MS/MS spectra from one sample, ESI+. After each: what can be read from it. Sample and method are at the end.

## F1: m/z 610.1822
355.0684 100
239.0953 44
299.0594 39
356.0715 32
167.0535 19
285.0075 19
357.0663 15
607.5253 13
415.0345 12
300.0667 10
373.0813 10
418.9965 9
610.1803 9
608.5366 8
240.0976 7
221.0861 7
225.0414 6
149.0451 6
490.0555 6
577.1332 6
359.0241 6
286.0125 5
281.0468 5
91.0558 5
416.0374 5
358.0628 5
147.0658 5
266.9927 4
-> Reads as siloxane background ion. Eluted at 9.2 min.

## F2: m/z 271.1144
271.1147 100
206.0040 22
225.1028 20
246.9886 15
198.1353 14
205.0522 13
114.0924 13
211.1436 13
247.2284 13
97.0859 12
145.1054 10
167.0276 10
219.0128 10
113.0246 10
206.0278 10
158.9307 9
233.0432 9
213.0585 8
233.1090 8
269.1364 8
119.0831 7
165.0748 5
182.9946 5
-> Formula: undetermined. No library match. Eluted at 3.0 min.

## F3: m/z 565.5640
310.3099 100 C20H40NO+
282.2814 83 C18H36NO+
327.3319 36
565.5635 33 precursor
299.3045 30 C18H39N2O+
309.3264 21 C20H41N2+
311.3151 18
283.2811 18
281.2931 13 C18H37N2+
300.3089 8
284.2751 7
328.3344 6
507.3524 6
463.1760 4
184.0419 4
196.1712 4
85.1041 4
153.0931 4
327.2458 4
310.0695 4
82.9457 3
522.0435 3
312.3165 3
402.9838 3
282.2314 3
162.8814 3
176.9770 3
305.1020 3
-> [M+H]+ of C36H72N2O2; probably N-[2-(hexadecanoylamino)ethyl]octadecanamide, CCCCCCCCCCCCCCCCCC(=O)NCCNC(=O)CCCCCCCCCCCCCCC or a near isomer. Eluted at 8.7 min.
Candidates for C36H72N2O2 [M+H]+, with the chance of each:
  71% N-[2-(hexadecanoylamino)ethyl]octadecanamide, CCCCCCCCCCCCCCCCCC(=O)NCCNC(=O)CCCCCCCCCCCCCCC
  29% not listed

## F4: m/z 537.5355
282.2789 100 C18H36NO+
299.3056 44 C18H39N2O+
537.5391 26 precursor
281.2943 23 C18H37N2+
283.2820 19
300.3107 7
98.9850 4
284.2855 2
301.3097 2
-> [M+H]+ of C34H68N2O2; a weak lead is N-[2-(hexadecanoylamino)ethyl]hexadecanamide, CCCCCCCCCCCCCCCC(=O)NCCNC(=O)CCCCCCCCCCCCCCC or something close to it. Eluted at 9.2 min.
Candidates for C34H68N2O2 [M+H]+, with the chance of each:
  40% N-[2-(hexadecanoylamino)ethyl]hexadecanamide, CCCCCCCCCCCCCCCC(=O)NCCNC(=O)CCCCCCCCCCCCCCC
  60% not listed

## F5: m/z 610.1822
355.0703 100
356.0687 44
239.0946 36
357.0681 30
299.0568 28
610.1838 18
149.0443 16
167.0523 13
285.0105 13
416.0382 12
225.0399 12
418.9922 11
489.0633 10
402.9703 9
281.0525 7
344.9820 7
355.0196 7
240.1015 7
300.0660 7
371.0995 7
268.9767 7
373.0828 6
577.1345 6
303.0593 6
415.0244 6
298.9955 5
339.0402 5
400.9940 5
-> Reads as siloxane background ion. Eluted at 8.1 min.

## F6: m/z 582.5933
282.2794 100 C18H36NO+
537.5338 47 C34H69N2O2+ (C2H7N lost)
281.2932 17 C18H37N2+
299.3051 16 C18H39N2O+
283.2882 13
538.5369 12
579.5187 7
538.5002 5
580.4943 5
310.3123 4 C20H40NO+
124.0881 4
579.6589 4
93.0717 3
539.5442 3
282.2207 3
298.3483 3
300.3066 3
123.0991 3
399.9640 2
108.0812 2
301.3409 2
284.2930 2
413.9986 2
-> [M+NH4]+ of C36H72N2O2; a weak lead is N-[2-(hexadecanoylamino)ethyl]octadecanamide, CCCCCCCCCCCCCCCCCC(=O)NCCNC(=O)CCCCCCCCCCCCCCC or something close to it. Eluted at 9.2 min.
Candidates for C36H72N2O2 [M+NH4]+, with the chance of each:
  68% N-[2-(hexadecanoylamino)ethyl]octadecanamide, CCCCCCCCCCCCCCCCCC(=O)NCCNC(=O)CCCCCCCCCCCCCCC
  32% not listed

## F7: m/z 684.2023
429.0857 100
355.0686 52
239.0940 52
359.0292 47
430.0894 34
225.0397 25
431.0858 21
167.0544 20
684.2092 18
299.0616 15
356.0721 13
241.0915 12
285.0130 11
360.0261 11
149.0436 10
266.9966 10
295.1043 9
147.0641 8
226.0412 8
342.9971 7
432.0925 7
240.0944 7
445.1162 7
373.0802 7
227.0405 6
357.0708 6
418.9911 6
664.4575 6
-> Reads as siloxane background ion. A better scan would help confirm this. Eluted at 9.5 min.

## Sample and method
Acquired on: maXis 4G
Run type: blank
Dataset: AMG Bloom Attack
Accession: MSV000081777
